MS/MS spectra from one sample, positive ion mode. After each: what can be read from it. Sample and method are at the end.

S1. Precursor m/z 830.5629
184.0735 100
830.5637 41 C46H82NNaO8P+ precursor
828.5532 32
647.4949 17
771.4852 14
575.5010 13
146.9820 11 C2H5NaO4P+
769.4847 11
646.4840 11
177.1159 9
645.4927 9 C43H65O4+
648.5028 8
776.5931 7
576.4901 6
Interpretation: Composition C46H82NNaO8P+; not identified further. Likely class: Glycerophospholipids. This scan alone may not settle the call. Confidence 0.91. Retention time: 8.4 min.

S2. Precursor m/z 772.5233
184.0730 100
185.0773 20
772.5227 16 C43H76NNaO7P+ precursor
385.2732 11
768.5515 10
629.5468 9
768.4952 8
729.4855 8 C41H71NaO7P+
730.4808 8 C40H70NNaO7P+
164.0088 8 C2H8NNaO4P+
147.1048 7
635.5405 7 C41H72NaO3+
769.4846 7
630.5497 7
Interpretation: Tentative composition C43H76NNaO7P+. This ion alone may not settle the call. Confidence 0.88. Retention time: 9.0 min.

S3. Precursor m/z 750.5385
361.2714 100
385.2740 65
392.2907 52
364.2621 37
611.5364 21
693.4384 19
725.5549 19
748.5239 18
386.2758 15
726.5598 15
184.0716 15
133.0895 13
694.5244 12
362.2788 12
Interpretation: Composition C43H77NO7P+; not identified further. Retention time: 8.5 min.

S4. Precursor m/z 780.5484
184.0738 100
780.5484 24 C42H80NNaO8P+ precursor
146.9819 16 C2H5NaO4P+
597.4851 16
721.4756 14
722.4805 8 C38H70NNaO8P+
598.4891 7
575.5035 6
86.0969 5 C5H12N+
185.0766 5
666.4867 3
725.5530 3
576.5074 2
Interpretation: Tentative composition C42H80NNaO8P+. Likely class: Glycerophospholipids. Confidence 0.62. Retention time: 8.3 min.

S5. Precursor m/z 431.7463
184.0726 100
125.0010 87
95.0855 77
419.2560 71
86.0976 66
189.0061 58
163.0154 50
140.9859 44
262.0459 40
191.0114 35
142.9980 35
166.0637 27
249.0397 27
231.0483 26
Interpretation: Low-mass fragments fit 142.9980 C5H3O5+, 95.0855 C7H11+, 86.0976 C5H12N+. Retention time: 9.2 min.

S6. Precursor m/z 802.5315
184.0731 100
747.4908 49 C42H70NO8P+•
146.9815 37
745.4720 32 C42H68NO8P+•
623.5009 29
621.4830 24
622.4855 14
746.4807 14 C42H69NO8P+
802.5312 13
185.0768 11
748.4907 9 C42H71NO8P+
601.5229 9 C39H69O4+
86.0970 8 C5H12N+
624.4984 7
Interpretation: Probably PC 38:8, C46H76NO8P, as [M+H]+. Confidence 0.86. Retention time: 9.0 min.

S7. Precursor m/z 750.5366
361.2741 100 C23H37O3+
184.0730 64
385.2725 46 C18H42O6P+
694.5100 32
392.2929 30 C20H43NO4P+
386.2784 20
146.9831 19
570.5202 17
362.2736 16
542.4959 15 C36H64NO2+
725.5560 15
364.2583 14
307.2981 12
393.2938 12
Interpretation: Tentative composition C43H77NO7P+. This scan alone may not settle the call. Confidence 0.82. Retention time: 8.6 min.

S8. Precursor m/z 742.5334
601.5183 100
603.5326 94
602.5212 50
184.0733 32
604.5327 24 C38H70NO4+
164.0088 17
703.4637 16
133.0851 14
599.5062 10 C39H67O4+
263.2375 9 C18H31O+
600.4990 8
159.1363 8
129.0755 7
149.1353 7
Interpretation: Composition C41H77NO8P+; not identified further. Likely class: Glycerophospholipids. Confidence 0.99. Retention time: 8.8 min.

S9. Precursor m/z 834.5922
184.0735 100
832.5772 21
146.9824 14
830.5628 12
834.5900 10
771.4766 10
772.4848 10
649.5023 9 C39H70O5P+
776.5794 9
831.5549 9
697.5170 8 C40H74O7P+
647.4952 7
649.5363 7
89.0604 7
Interpretation: Probably PC 40:6, C48H84NO8P, as [M+H]+. This scan alone may not settle the call. Confidence 0.88. Retention time: 9.1 min.

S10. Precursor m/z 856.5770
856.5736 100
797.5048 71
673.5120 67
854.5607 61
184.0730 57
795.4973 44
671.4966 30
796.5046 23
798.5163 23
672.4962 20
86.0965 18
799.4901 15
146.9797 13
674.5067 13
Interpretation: Low-mass fragments fit 86.0965 C5H12N+. Retention time: 9.6 min.

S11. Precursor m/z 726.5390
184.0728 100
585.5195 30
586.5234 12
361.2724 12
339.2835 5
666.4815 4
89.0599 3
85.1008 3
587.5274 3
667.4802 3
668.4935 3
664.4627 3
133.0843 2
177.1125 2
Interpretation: Composition C41H77NO7P+; not identified further. Retention time: 9.3 min.

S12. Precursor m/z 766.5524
184.0743 100
758.5684 19
625.5110 14
721.4782 13
164.0098 11
626.5297 10 C37H73NO4P+
185.0807 10
575.5048 8 C37H67O4+
623.5048 8 C34H72O7P+
627.5282 7
727.4624 6
412.8077 5
86.0964 5 C5H12N+
120.9668 5
Interpretation: C40H81NO10P+; most likely C40H80NO10P as [M+H]+. No structure assigned. This scan alone may not settle the call. Confidence 0.80. Retention time: 7.9 min.

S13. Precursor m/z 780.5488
184.0745 100
780.5522 63 C42H80NNaO8P+ precursor
146.9824 43 C2H5NaO4P+
597.4870 41
721.4796 34 C39H71NaO8P+
722.4793 22 C38H70NNaO8P+
575.5022 13 C35H68NaO4+
598.4807 12
576.5114 7
723.4810 7
502.3325 5 C26H49NO6P+
86.0972 5 C5H12N+
185.0772 5
599.4919 3
Interpretation: Tentative composition C42H80NNaO8P+. Confidence 0.62. Retention time: 7.3 min.

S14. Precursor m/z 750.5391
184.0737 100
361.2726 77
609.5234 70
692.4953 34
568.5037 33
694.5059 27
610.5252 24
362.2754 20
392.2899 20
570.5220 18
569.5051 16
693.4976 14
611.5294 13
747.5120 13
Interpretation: Composition C43H77NO7P+; not identified further. This scan alone may not settle the call. Retention time: 8.9 min.

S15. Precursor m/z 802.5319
184.0735 100
802.5341 11 C46H77NO8P+ precursor
619.4648 11
146.9815 11
743.4599 10
747.4905 9
744.4651 6 C42H67NO8P+
623.4966 5
185.0759 5
620.4704 4
624.5093 3
86.0958 3
621.4833 3
601.5194 2
Interpretation: Probably PC 38:8, C46H76NO8P, as [M+H]+. Confidence 0.89. Retention time: 8.5 min.

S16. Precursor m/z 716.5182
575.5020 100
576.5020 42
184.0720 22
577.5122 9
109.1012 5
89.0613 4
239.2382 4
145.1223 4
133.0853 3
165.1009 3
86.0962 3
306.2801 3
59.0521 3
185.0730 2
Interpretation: Composition C39H75NO8P+; not identified further. Retention time: 8.6 min.

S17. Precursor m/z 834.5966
184.0745 100
780.5502 30 C48H77O6P+•
831.5666 21
834.5990 20 C48H85NO8P+ precursor
830.5604 19
575.5020 18
772.4981 18
146.9798 18
647.5048 15 C36H72O7P+
771.4929 14
832.5891 13
773.4869 11
781.5480 9
576.5045 9 C36H66NO4+
Interpretation: Probably PC 40:6, C48H84NO8P, as [M+H]+. This scan alone may not settle the call. Confidence 0.79. Retention time: 8.6 min.

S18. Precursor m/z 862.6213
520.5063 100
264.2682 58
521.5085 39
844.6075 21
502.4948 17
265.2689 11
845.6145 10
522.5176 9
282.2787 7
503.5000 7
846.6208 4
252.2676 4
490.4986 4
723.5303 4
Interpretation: Tentative composition C46H88NO13+. This scan alone may not settle the call. Retention time: 9.5 min.

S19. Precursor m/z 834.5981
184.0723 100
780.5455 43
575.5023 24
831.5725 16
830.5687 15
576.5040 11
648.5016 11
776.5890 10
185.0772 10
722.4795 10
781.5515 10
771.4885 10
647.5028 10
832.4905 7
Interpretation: Composition C48H85NO8P+; not identified further. This scan alone may not settle the call. Retention time: 8.6 min.

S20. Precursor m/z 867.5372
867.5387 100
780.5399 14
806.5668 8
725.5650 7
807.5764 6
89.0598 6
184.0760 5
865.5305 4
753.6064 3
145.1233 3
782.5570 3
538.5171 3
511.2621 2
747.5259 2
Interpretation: Low-mass fragments fit 145.1233 C8H17O2+, 89.0598 C4H9O2+. Retention time: 8.3 min.

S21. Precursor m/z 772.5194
184.0735 100
772.5257 21 C43H76NNaO7P+ precursor
729.4772 20 C40H69NNaO7P+•
629.5494 18 C39H74NaO4+
164.0083 16 C2H8NNaO4P+
185.0750 11
385.2723 11
631.5070 9
630.5448 8 C38H73NNaO4+
635.5430 8
133.0860 7
146.9822 7 C2H5NaO4P+
769.5374 6
770.5638 6
Interpretation: Tentative composition C43H76NNaO7P+. This ion alone may not settle the call. Confidence 0.83. Retention time: 9.0 min.

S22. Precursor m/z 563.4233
339.2517 100 C18H36NaO4+
337.2011 71 C17H30NaO5+
478.3258 65
563.4276 62 C32H60NaO6+ precursor
340.2547 55
561.4078 38
223.0940 34 C10H16NaO4+
561.4668 33
217.0835 28
219.1066 26
Interpretation: Tentative composition C32H60NaO6+. This scan alone may not settle the call. Confidence 0.59. Retention time: 8.6 min.

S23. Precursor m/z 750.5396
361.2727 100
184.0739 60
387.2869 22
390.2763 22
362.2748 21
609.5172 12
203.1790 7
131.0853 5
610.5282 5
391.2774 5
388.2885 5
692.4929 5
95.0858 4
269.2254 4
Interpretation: Composition C43H77NO7P+; not identified further. Retention time: 9.1 min.

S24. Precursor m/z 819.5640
184.0732 100
185.0766 13
751.5771 11
133.0860 6
760.4672 6
86.0951 5
693.4976 5 C39H70N2O6P+
498.3327 4
186.0787 4
754.1527 4
260.1579 4
305.9776 3
816.5726 3
753.5870 3
Interpretation: Tentatively the lipid PC 38:8 (C46H76NO8P, [M+NH4]+). This scan alone may not settle the call. Confidence 0.65. Retention time: 8.7 min.

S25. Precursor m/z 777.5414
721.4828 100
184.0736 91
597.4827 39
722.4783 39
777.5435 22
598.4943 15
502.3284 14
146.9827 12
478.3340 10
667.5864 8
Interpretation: Losses from the precursor: C4H8 to 721.4828, C6H12O6 to 597.4827. Retention time: 7.3 min.

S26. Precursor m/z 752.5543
184.0741 100
361.2735 41 C23H37O3+
362.2755 16
392.2949 15
725.5612 15
386.2758 7
726.5547 7
611.5385 6
694.5161 6
750.5435 5
750.0419 5
177.1125 5
693.4450 4
393.2959 4
Interpretation: Tentative composition C43H79NO7P+. Likely class: Glycerophospholipids. Confidence 0.80. Retention time: 8.5 min.

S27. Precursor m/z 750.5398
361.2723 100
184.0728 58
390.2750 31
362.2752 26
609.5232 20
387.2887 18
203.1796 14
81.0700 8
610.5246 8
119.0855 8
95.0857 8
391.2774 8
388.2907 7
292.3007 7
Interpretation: Composition C43H77NO7P+; not identified further. Retention time: 9.1 min.

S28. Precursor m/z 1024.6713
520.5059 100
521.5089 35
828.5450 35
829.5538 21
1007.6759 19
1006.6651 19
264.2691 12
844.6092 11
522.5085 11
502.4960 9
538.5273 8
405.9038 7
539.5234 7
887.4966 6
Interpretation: Composition C52H98NO18+; not identified further. This scan alone may not settle the call. Much of the strong signal is not assigned to this ion. Retention time: 9.2 min.

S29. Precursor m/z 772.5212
184.0729 100
629.5476 22
772.5241 20 C43H76NNaO7P+ precursor
729.4805 11
387.2901 9
133.0867 8
630.5549 7
385.2647 7
89.0592 6
730.4744 5
164.0076 5
185.0738 5
131.1079 5 C7H15O2+
731.4872 4
Interpretation: Tentative composition C43H76NNaO7P+. This ion alone may not settle the call. Confidence 0.76. Retention time: 9.2 min.

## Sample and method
Source: Homo sapiens
Instrument: maXis
Material: blood serum
Clinical group: inflammatory bowel disease
Data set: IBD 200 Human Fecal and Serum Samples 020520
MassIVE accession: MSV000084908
